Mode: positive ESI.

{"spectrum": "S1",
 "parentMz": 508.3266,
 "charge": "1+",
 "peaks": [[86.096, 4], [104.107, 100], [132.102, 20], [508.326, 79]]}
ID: [M+H]+ of C28H45NO7; probably CCC=CCC=CCC=CCC=CCC=CCC(=O)OCC(O)COC(OCC[N+](C)(C)C)C(=O)[O-] or a near isomer. (p = 0.71). tR 576 s.
Structure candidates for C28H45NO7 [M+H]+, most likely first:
  0.71 CCC=CCC=CCC=CCC=CCC=CCC(=O)OCC(O)COC(OCC[N+](C)(C)C)C(=O)[O-]
  0.29 something else
Peak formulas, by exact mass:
  m/z 104.107 C5H14NO+
  m/z 132.102 C6H14NO2+
  m/z 508.326 C28H46NO7+ (precursor)

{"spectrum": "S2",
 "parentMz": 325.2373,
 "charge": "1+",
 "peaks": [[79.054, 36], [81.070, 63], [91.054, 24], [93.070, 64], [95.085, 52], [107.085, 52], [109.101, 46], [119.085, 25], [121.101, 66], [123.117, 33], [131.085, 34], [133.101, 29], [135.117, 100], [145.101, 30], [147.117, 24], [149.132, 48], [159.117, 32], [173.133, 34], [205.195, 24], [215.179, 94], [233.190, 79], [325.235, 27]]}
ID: Probably MG 16:3, C19H32O4, as [M+H]+. (p = 0.87). tR 577 s.
Peak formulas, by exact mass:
  m/z 79.054 C6H7+
  m/z 81.070 C6H9+
  m/z 91.054 C7H7+
  m/z 93.070 C7H9+
  m/z 95.085 C7H11+
  m/z 107.085 C8H11+
  m/z 109.101 C8H13+
  m/z 119.085 C9H11+
  m/z 121.101 C9H13+
  m/z 123.117 C9H15+
  m/z 131.085 C10H11+
  m/z 133.101 C10H13+
  m/z 135.117 C10H15+
  m/z 145.101 C11H13+
  m/z 147.117 C11H15+
  m/z 149.132 C11H17+
  m/z 159.117 C12H15+
  m/z 173.133 C13H17+
  m/z 205.195 C15H25+
  m/z 215.179 C16H23+
  m/z 233.190 C16H25O+ (loss of C3H8O3)
  m/z 325.235 C19H33O4+ (precursor)

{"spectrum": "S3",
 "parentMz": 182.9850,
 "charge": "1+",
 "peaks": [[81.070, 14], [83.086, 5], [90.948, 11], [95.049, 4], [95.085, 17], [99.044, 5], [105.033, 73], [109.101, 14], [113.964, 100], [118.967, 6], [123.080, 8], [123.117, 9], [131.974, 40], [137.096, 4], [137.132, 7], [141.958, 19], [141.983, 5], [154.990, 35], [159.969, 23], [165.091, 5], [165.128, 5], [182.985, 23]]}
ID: Likely inorganic or metal-containing ion. This scan alone may not settle the call. (p = 0.78). tR 578 s.

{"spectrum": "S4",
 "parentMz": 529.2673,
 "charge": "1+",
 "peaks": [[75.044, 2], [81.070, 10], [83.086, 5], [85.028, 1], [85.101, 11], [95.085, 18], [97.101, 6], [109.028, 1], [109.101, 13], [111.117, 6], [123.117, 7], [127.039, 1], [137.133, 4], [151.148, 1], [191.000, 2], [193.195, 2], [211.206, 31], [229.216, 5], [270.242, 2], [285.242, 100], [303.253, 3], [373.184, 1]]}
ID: Probably SQMG 14:0, C23H44O11S, as [M+H]+. (p = 0.83). tR 577 s.
Peak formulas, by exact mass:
  m/z 81.070 C6H9+
  m/z 83.086 C6H11+
  m/z 85.101 C6H13+
  m/z 95.085 C7H11+
  m/z 97.101 C7H13+
  m/z 109.101 C8H13+
  m/z 111.117 C8H15+
  m/z 123.117 C9H15+
  m/z 137.133 C10H17+
  m/z 211.206 C14H27O+
  m/z 229.216 C14H29O2+
  m/z 285.242 C17H33O3+

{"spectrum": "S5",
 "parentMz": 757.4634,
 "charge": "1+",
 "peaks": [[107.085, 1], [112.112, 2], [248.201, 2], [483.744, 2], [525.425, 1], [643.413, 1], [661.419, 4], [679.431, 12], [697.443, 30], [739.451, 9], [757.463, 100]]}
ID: Likely formula C42H64N2O10 ([M+H]+, ion C42H65N2O10+). (p = 0.74). tR 569 s.
Structure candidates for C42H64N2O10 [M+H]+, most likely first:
  0.05 CNCCNCC1(O)C2OC(=O)C=C2C2C(CC3(O)C2(C)CCC2C3(O)CC3CC(C(C)C4CCCC4)CCC4C(O)CCC2(C=O)C34OC(C)=O)C1O (in silico)
  0.03 CNCCNCC1(O)C2OC(=O)C=C2C2C(CC3(OC(C)=O)C2(C)CCC2C3(O)CC3CC(C(C)C4CCCC4)CCC4C(O)CCC2(C=O)C34O)C1O (in silico)
  0.03 CNCCNCC1(O)C2OC(=O)C=C2C2C(CC3(O)C2(C)CCC2C3(O)CC3CC(C(C)C4CCCC4)CCC4C(OC(C)=O)CCC2(C=O)C34O)C1O (in silico)
  0.89 something else
Peak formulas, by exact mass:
  m/z 107.085 C8H11+
  m/z 112.112 C7H14N+
  m/z 248.201 C16H26NO+
  m/z 525.425 C30H57N2O5+
  m/z 661.419 C40H57N2O6+ (loss of C2H8O4)
  m/z 679.431 C40H59N2O7+ (loss of C2H6O3)
  m/z 697.443 C40H61N2O8+ (loss of C2H4O2)
  m/z 739.451 C42H63N2O9+ (loss of H2O)
  m/z 757.463 C42H65N2O10+ (precursor)

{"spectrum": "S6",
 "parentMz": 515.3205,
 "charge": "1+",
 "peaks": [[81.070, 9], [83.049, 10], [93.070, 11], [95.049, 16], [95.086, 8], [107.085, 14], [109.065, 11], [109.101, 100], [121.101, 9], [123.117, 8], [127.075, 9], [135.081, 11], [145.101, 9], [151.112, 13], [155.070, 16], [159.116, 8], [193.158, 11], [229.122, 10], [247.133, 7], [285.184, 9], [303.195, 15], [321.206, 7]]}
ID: Ion formula probably C27H47O9+. Another ion of the same compound would help confirm this. (p = 0.52). tR 578 s.
Peak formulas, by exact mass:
  m/z 81.070 C6H9+
  m/z 83.049 C5H7O+
  m/z 93.070 C7H9+
  m/z 95.049 C6H7O+
  m/z 95.086 C7H11+
  m/z 107.085 C8H11+
  m/z 109.065 C7H9O+
  m/z 109.101 C8H13+
  m/z 121.101 C9H13+
  m/z 123.117 C9H15+
  m/z 127.075 C7H11O2+
  m/z 135.081 C9H11O+
  m/z 145.101 C11H13+
  m/z 151.112 C10H15O+
  m/z 155.070 C8H11O3+
  m/z 159.116 C12H15+
  m/z 193.158 C13H21O+
  m/z 229.122 C15H17O2+
  m/z 247.133 C15H19O3+
  m/z 321.206 C19H29O4+

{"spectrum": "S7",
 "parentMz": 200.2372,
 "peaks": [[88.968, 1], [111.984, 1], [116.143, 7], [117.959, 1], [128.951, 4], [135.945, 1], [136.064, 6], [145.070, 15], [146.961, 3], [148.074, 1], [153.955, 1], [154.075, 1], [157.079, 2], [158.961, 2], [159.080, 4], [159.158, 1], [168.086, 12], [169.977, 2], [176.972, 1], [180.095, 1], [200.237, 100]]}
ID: Ion formula probably C13H30N+. tR 567 s.

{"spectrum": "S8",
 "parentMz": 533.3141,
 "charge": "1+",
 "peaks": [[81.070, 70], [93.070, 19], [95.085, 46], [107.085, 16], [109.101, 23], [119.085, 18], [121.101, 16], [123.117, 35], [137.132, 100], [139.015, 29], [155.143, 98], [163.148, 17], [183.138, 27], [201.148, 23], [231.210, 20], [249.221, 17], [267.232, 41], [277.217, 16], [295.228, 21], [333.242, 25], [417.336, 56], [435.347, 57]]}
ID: Ranked ion formulas (unconfirmed): C29H46N2O5P+, score 0.51. If C29H46N2O5P+: main product ions: 277.217 C18H29O2+, 267.232 C17H31O2+, 249.221 C17H29O+, 231.210 C17H27+, 183.138 C11H19O2+, 163.148 C12H19+, 155.143 C10H19O+, 139.015 C3H8O4P+, 137.132 C10H17+, 123.117 C9H15+, 121.101 C9H13+, 119.085 C9H11+, 109.101 C8H13+, 107.085 C8H11+, 95.085 C7H11+, 93.070 C7H9+, 81.070 C6H9+. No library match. tR 572 s.

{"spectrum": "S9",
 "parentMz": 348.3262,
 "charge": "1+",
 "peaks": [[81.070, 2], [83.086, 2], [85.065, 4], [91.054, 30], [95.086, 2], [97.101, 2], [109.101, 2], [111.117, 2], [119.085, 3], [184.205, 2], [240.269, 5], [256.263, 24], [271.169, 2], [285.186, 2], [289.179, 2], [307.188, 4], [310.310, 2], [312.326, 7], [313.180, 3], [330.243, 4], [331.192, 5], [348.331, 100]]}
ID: Ranked ion formulas (unconfirmed): C23H42NO+, score 0.62. If right, neutral C23H41NO, [M+H]+. If C23H42NO+: fragments: 310.310 C20H40NO+, 256.263 C16H34NO+, 240.269 C16H34N+, 119.085 C9H11+, 111.117 C8H15+, 109.101 C8H13+, 97.101 C7H13+, 95.086 C7H11+, 91.054 C7H7+, 85.065 C5H9O+, 83.086 C6H11+, 81.070 C6H9+. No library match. tR 568 s.

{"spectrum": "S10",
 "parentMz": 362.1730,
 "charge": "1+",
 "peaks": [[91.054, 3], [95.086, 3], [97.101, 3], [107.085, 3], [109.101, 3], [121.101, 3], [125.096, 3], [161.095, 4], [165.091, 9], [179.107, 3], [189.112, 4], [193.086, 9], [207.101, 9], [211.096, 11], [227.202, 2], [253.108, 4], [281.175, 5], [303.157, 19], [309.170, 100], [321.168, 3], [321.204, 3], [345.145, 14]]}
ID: Mass differences fit NH3 to 345.145. Ranked ion formulas (unconfirmed): C16H29NO6P+, score 0.63. If C16H29NO6P+: peaks explained: 345.145 C16H26O6P+, 207.101 C12H15O3+, 193.086 C11H13O3+, 165.091 C10H13O2+. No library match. tR 562 s.

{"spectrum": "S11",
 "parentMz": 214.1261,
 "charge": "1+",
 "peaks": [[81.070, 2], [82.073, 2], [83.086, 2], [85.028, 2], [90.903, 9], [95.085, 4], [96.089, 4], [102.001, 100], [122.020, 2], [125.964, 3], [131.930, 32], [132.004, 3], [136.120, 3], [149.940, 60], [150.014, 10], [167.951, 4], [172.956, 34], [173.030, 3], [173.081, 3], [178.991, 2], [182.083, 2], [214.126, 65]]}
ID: Likely Octhilinone, CCCCCCCCn1sccc1=O (C11H19NOS, [M+H]+). tR 571 s.

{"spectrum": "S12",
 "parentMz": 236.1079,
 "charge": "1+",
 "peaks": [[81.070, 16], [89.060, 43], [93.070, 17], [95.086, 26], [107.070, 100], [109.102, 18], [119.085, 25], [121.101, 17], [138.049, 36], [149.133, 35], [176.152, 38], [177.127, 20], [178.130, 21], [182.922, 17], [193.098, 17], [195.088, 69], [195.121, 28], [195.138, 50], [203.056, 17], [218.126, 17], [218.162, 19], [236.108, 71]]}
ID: Composition C11H19NNaOS+; not identified further. Another ion of the same compound would help confirm this. tR 565 s.

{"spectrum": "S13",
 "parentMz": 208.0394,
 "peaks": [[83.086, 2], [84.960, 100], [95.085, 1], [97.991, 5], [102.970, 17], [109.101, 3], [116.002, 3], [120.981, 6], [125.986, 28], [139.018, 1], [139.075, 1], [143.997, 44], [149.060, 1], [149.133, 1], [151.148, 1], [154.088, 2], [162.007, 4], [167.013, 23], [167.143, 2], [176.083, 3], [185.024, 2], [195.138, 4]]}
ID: Probably not a sample metabolite as such: calcium adduct ion, CaC7H10N3O2+. (p = 0.60). tR 560 s.

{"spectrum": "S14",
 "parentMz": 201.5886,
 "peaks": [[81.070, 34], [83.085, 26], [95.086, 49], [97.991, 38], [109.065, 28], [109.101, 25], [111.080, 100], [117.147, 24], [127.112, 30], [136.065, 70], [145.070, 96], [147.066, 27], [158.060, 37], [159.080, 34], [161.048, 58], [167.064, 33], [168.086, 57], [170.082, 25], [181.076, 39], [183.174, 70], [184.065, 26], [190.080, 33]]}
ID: No formula scored well. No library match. tR 566 s.

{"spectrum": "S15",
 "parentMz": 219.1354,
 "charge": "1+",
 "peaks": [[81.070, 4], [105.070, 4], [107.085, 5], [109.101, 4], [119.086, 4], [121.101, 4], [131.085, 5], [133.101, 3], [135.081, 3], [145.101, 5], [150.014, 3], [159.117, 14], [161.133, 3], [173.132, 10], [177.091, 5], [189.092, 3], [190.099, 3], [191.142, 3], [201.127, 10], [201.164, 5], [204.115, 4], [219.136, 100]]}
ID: Ion formula probably C12H20NaO2+. (p = 0.69). tR 566 s.
Structure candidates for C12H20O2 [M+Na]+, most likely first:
  0.24 Isobornyl acetate, CC(=O)OC1CC2CCC1(C)C2(C)C
  0.05 fenchyl acetate, CC(=O)OC1C2(C)CCC(C2)C1(C)C
  0.71 something else
Peak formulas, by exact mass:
  m/z 81.070 C6H9+
  m/z 105.070 C8H9+
  m/z 107.085 C8H11+
  m/z 109.101 C8H13+
  m/z 119.086 C9H11+
  m/z 121.101 C9H13+ (loss of C3H7NaO2)
  m/z 131.085 C10H11+ (loss of C2H9NaO2)
  m/z 133.101 C10H13+ (loss of C2H7NaO2)
  m/z 135.081 C9H11O+ (loss of C3H9NaO)
  m/z 145.101 C11H13+ (loss of CH7NaO2)
  m/z 159.117 C12H15+ (loss of H5NaO2)
  m/z 161.133 C12H17+ (loss of H3NaO2)
  m/z 219.136 C12H20NaO2+ (precursor)

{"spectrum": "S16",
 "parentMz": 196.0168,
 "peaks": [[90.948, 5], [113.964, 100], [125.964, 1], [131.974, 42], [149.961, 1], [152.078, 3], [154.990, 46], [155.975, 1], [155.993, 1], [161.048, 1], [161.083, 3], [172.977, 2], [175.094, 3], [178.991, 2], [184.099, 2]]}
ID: Likely inorganic or metal-containing ion. (p = 0.80). tR 573 s.

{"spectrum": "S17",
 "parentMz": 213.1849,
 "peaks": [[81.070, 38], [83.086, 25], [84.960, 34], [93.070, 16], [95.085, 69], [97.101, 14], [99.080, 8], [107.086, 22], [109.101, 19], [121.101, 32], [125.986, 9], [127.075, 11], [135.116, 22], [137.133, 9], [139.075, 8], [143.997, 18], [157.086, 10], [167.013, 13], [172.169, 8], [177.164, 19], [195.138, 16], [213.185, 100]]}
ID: Likely formula C13H24O2 ([M+H]+, ion C13H25O2+). (p = 0.87). tR 571 s.
Peak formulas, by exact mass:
  m/z 81.070 C6H9+
  m/z 83.086 C6H11+
  m/z 93.070 C7H9+
  m/z 95.085 C7H11+
  m/z 97.101 C7H13+
  m/z 99.080 C6H11O+
  m/z 107.086 C8H11+
  m/z 109.101 C8H13+
  m/z 127.075 C7H11O2+ (loss of C6H14)
  m/z 135.116 C10H15+ (loss of C3H10O2)
  m/z 137.133 C10H17+ (loss of C3H8O2)
  m/z 177.164 C13H21+ (loss of 2 H2O)
  m/z 213.185 C13H25O2+ (precursor)

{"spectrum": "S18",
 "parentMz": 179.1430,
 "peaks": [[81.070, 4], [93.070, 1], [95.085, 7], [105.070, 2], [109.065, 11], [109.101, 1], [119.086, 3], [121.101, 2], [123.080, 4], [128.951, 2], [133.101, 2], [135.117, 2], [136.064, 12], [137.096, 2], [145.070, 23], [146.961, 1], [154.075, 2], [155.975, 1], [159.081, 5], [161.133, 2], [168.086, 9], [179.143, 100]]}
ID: Likely formula C12H18O ([M+H]+, ion C12H19O+). tR 565 s.

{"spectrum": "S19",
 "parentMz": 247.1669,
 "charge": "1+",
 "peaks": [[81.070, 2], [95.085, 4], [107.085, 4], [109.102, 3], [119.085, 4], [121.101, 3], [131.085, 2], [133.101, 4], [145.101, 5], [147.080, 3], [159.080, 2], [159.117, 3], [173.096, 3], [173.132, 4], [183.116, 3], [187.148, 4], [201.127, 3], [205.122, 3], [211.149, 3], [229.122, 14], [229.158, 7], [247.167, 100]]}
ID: Composition C14H24NaO2+; not identified further. Another ion of the same compound would help confirm this. tR 573 s.

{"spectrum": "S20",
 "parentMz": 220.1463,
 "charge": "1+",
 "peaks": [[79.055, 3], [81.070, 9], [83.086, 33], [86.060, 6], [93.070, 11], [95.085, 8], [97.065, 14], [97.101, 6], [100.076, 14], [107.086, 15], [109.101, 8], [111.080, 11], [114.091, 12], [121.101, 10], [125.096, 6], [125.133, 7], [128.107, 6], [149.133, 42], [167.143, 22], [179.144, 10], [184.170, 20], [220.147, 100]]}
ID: Ion formula probably C11H23ClNO+. (p = 0.78). tR 562 s.
Peak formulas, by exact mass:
  m/z 79.055 C6H7+
  m/z 81.070 C6H9+
  m/z 83.086 C6H11+
  m/z 86.060 C4H8NO+
  m/z 93.070 C7H9+
  m/z 95.085 C7H11+
  m/z 97.065 C6H9O+
  m/z 97.101 C7H13+
  m/z 100.076 C5H10NO+
  m/z 107.086 C8H11+
  m/z 109.101 C8H13+
  m/z 111.080 C7H11O+
  m/z 114.091 C6H12NO+
  m/z 125.133 C9H17+ (loss of C2H6ClNO)
  m/z 128.107 C7H14NO+ (loss of C4H9Cl)
  m/z 184.170 C11H22NO+ (loss of HCl)
  m/z 220.147 C11H23ClNO+ (precursor)

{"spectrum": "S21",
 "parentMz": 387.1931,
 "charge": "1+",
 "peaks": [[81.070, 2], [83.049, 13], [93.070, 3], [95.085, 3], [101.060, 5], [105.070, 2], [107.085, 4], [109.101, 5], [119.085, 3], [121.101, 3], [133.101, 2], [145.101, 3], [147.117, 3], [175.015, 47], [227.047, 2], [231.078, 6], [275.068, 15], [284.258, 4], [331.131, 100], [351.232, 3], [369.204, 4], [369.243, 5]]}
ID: Mass differences fit C4H8 to 331.131. By mass alone: 83.049 C5H7O+. Ranked ion formulas (unconfirmed): C19H32O6P+, score 0.27. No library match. tR 574 s.

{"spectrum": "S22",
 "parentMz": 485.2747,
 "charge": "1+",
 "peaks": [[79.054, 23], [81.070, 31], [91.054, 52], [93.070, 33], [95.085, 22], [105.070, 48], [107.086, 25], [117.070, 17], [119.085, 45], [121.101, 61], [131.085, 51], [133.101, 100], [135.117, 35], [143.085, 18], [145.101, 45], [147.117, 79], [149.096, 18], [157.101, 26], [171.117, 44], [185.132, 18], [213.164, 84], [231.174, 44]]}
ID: Tentatively the lipid MGMG 16:4 (C25H40O9, [M+H]+). (p = 0.60). tR 558 s.
Peak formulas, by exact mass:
  m/z 79.054 C6H7+
  m/z 81.070 C6H9+
  m/z 91.054 C7H7+
  m/z 93.070 C7H9+
  m/z 95.085 C7H11+
  m/z 105.070 C8H9+
  m/z 107.086 C8H11+
  m/z 117.070 C9H9+
  m/z 119.085 C9H11+
  m/z 121.101 C9H13+
  m/z 131.085 C10H11+
  m/z 133.101 C10H13+
  m/z 135.117 C10H15+
  m/z 143.085 C11H11+
  m/z 145.101 C11H13+
  m/z 147.117 C11H15+
  m/z 149.096 C10H13O+
  m/z 157.101 C12H13+
  m/z 171.117 C13H15+
  m/z 185.132 C14H17+
  m/z 213.164 C16H21+
  m/z 231.174 C16H23O+

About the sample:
Source given for the study: environmental samples
Mass spectrometer: Q Exactive
Preparation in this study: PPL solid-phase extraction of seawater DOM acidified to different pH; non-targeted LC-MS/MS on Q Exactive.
Extract: PPL solid-phase extraction at pH 6
Setting: coastal pier, seawater
Treatment: sample pH 6 before extraction
Material: seawater dissolved organic matter
Project: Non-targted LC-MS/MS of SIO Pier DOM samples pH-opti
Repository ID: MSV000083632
